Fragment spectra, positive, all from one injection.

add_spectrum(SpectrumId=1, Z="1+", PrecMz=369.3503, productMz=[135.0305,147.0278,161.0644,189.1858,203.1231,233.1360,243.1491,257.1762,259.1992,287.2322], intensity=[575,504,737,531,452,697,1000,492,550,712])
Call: Ion formula C27H45+; adduct and structure open. This scan alone may not settle the call. Much of the strong signal is not assigned to this ion. RT 27.9 min.

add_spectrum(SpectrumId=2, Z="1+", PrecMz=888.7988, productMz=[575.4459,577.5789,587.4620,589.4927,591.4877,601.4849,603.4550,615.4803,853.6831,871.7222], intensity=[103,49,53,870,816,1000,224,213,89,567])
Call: Tentative composition C56H106NO6+. Much of the strong signal is not assigned to this ion. RT 27.9 min.

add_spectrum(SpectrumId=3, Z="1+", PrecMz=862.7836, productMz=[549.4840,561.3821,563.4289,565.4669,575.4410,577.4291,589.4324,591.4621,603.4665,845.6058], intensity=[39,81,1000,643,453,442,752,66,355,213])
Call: Ion formula C54H104NO6+; adduct and structure open. This scan alone may not settle the call. Much of the strong signal is not assigned to this ion. RT 27.9 min.

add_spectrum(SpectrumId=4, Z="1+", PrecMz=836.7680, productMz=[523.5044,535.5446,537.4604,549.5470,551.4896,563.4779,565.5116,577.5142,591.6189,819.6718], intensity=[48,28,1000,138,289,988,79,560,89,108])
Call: Tentative composition C52H102NO6+. Much of the strong signal is not assigned to this ion. RT 27.9 min.

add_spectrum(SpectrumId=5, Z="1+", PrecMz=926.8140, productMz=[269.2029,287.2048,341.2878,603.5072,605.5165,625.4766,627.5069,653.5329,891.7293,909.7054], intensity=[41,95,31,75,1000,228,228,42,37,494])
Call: Tentative composition C59H108NO6+. RT 28.0 min.

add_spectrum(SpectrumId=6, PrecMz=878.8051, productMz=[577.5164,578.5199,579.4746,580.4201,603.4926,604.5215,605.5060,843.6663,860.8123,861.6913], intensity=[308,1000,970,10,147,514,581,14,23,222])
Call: Tentative composition C55H106NO6+. The selected precursor is its M+2 isotope peak. RT 28.0 min.

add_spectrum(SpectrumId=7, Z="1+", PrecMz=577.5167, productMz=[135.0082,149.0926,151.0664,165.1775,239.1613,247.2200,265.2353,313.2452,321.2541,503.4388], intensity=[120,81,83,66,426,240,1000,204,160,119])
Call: Ion formula C37H69O4+; adduct and structure open. This scan alone may not settle the call. Much of the strong signal is not assigned to this ion. RT 28.0 min.

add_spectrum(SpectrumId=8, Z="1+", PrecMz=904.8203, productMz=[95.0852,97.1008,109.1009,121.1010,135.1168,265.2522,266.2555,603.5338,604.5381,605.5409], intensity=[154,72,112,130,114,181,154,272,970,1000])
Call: Tentative composition C57H108NO6+. The selected precursor is its M+2 isotope peak. RT 28.0 min.

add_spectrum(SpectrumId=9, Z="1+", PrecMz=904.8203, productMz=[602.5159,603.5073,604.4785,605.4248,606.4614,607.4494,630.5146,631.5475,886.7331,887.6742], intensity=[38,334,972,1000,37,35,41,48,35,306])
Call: Tentative composition C57H108NO6+. The selected precursor is its M+2 isotope peak. RT 28.0 min.

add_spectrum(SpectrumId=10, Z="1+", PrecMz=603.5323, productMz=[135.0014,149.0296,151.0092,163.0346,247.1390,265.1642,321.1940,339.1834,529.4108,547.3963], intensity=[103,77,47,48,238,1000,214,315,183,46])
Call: Tentative composition C39H71O4+. This scan alone may not settle the call. Much of the strong signal is not assigned to this ion. RT 28.1 min.

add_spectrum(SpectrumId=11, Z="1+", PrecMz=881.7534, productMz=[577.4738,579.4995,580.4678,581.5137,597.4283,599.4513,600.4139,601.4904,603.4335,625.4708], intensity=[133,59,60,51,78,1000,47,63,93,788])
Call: Ion formula C55H102NaO6+; adduct and structure open. This scan alone may not settle the call. Much of the strong signal is not assigned to this ion. RT 28.1 min.

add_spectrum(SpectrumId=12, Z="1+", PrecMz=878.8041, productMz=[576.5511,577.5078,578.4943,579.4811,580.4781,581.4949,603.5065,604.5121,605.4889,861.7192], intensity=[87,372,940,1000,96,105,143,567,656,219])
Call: Tentative composition C55H106NO6+. The selected precursor is its M+2 isotope peak. RT 28.1 min.

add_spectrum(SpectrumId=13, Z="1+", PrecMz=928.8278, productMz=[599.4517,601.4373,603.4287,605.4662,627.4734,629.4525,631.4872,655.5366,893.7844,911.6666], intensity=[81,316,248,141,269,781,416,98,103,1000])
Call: Ion formula C59H110NO6+; adduct and structure open. This scan alone may not settle the call. Much of the strong signal is not assigned to this ion. RT 28.2 min.

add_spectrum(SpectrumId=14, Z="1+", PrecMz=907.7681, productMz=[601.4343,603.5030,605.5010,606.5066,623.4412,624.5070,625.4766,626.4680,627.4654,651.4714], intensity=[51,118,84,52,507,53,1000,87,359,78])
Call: Ion formula C57H104NaO6+; adduct and structure open. This scan alone may not settle the call. RT 28.2 min.

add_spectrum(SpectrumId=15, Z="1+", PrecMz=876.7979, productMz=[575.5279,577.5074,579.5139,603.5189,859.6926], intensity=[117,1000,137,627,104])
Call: Tentative composition C55H106NO6+. Estimated probability 0.84. RT 28.2 min.
Fragment ions: m/z 577.5074 C36H67NO4+•; m/z 575.5279 C37H69NO3+•

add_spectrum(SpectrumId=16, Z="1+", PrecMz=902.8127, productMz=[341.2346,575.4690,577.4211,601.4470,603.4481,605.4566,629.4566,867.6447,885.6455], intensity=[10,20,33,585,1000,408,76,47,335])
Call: Tentative composition C57H108NO6+. Much of the strong signal is not assigned to this ion. RT 28.2 min.

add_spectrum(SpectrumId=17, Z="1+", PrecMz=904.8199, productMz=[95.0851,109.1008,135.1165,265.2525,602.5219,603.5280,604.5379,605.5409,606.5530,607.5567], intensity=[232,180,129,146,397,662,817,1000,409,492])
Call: Ion formula C57H108NO6+; adduct and structure open. The selected precursor is its M+2 isotope peak. RT 28.2 min.

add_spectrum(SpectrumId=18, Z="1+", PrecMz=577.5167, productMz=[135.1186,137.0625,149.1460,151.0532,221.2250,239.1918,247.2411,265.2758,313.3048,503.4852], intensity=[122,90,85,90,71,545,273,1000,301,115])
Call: Tentative composition C37H69O4+. Much of the strong signal is not assigned to this ion. RT 28.2 min.

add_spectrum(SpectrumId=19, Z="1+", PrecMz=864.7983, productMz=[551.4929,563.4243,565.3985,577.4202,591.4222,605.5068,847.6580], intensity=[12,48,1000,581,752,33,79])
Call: Ion formula C54H106NO6+; adduct and structure open. This scan alone may not settle the call. Much of the strong signal is not assigned to this ion. RT 28.2 min.

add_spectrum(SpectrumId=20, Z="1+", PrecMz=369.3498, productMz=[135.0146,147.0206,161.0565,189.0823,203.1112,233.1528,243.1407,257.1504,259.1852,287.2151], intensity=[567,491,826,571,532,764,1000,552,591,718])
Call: Ion formula C27H45+; adduct and structure open. This scan alone may not settle the call. Much of the strong signal is not assigned to this ion. RT 28.2 min.

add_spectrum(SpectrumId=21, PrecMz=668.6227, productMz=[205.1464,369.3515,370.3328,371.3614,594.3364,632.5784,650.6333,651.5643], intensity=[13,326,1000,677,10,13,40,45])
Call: Tentative composition C45H80NO2+. The selected precursor is its M+2 isotope peak. RT 28.3 min.

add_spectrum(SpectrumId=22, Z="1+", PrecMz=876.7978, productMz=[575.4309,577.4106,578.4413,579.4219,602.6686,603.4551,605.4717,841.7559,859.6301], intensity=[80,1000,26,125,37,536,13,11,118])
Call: Tentative composition C55H106NO6+. This scan alone may not settle the call. Much of the strong signal is not assigned to this ion. RT 28.3 min.

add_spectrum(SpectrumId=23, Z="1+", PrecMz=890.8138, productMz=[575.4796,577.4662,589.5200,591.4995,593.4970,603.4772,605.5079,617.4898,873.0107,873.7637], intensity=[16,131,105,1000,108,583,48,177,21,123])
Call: Tentative composition C56H108NO6+. RT 28.4 min.

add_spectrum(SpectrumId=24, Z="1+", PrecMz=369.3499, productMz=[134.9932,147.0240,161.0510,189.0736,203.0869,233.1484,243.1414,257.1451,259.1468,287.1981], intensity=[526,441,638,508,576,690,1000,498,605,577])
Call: Ion formula C27H45+; adduct and structure open. This scan alone may not settle the call. Much of the strong signal is not assigned to this ion. RT 28.4 min.

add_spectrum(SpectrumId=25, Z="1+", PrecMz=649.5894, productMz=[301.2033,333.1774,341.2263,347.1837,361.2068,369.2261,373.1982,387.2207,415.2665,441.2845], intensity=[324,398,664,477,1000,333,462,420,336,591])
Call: Tentative composition C45H77O2+. This scan alone may not settle the call. Much of the strong signal is not assigned to this ion. RT 28.4 min.

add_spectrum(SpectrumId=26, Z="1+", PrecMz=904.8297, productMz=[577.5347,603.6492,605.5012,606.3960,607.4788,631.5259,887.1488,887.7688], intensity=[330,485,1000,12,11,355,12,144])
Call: Tentative composition C57H110NO6+. This scan alone may not settle the call. RT 28.5 min.

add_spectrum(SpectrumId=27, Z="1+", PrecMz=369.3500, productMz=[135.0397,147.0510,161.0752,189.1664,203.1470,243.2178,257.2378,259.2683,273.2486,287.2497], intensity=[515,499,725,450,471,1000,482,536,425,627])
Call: Tentative composition C27H45+. This scan alone may not settle the call. Much of the strong signal is not assigned to this ion. RT 28.6 min.

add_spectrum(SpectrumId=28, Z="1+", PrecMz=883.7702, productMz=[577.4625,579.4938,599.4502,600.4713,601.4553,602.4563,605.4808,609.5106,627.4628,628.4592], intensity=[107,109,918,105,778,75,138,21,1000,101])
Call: Ion formula C55H104NaO6+; adduct and structure open. This scan alone may not settle the call. Much of the strong signal is not assigned to this ion. RT 28.6 min.

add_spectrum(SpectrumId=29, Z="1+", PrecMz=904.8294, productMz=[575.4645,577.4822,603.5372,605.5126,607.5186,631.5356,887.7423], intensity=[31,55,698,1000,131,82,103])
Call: Likely formula C57H106O6 ([M+NH4]+, ion C57H110NO6+). Class: Glycerolipids. Estimated probability 0.79. RT 28.6 min.
Fragment ions: m/z 605.5126 C38H69O5+; m/z 577.4822 C36H65O5+

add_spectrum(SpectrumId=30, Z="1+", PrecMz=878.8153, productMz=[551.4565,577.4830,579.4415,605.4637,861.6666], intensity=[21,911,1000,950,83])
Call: Tentative composition C55H108NO6+. Much of the strong signal is not assigned to this ion. RT 28.7 min.

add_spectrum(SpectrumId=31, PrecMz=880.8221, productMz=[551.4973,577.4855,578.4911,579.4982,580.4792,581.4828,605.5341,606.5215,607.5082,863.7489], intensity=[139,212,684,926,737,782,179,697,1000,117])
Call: Ion formula C55H108NO6+; adduct and structure open. The selected precursor is its M+2 isotope peak. RT 28.7 min.

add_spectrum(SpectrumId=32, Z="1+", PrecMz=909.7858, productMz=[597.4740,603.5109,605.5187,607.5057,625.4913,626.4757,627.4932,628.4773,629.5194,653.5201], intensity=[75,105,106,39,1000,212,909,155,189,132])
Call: Ion formula C57H106NaO6+; adduct and structure open. This scan alone may not settle the call. RT 28.7 min.

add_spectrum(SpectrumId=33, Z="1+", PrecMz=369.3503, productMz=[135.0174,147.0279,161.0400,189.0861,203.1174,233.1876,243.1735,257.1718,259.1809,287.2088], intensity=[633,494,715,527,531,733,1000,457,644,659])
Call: Ion formula C27H45+; adduct and structure open. This scan alone may not settle the call. Much of the strong signal is not assigned to this ion. RT 28.7 min.

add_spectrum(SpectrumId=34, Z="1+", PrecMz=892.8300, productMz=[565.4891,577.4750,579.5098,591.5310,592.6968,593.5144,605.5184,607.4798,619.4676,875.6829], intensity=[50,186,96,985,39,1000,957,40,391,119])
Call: Tentative composition C56H110NO6+. RT 28.8 min.

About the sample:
Organism: Homo sapiens
MS platform: LTQ Velos ETD
Study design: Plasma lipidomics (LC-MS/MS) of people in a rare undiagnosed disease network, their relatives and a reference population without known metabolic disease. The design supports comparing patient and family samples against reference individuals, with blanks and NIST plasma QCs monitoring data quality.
Method: LC-MS/MS lipidomics positive mode
Material: blood plasma
Clinical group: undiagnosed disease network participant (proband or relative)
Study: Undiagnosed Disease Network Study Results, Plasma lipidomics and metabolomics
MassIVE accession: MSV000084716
